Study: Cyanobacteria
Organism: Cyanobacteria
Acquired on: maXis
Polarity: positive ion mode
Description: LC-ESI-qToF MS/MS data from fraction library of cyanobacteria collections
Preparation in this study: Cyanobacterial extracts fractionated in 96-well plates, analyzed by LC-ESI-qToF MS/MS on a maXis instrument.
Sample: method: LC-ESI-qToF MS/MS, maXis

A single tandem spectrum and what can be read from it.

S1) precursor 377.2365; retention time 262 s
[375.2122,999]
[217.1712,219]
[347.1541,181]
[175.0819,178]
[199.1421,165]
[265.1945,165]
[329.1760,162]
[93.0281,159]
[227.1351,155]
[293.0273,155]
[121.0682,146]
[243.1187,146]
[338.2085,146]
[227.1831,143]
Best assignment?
Ion formula probably C22H33O5+. Another ion of the same compound would help confirm this.
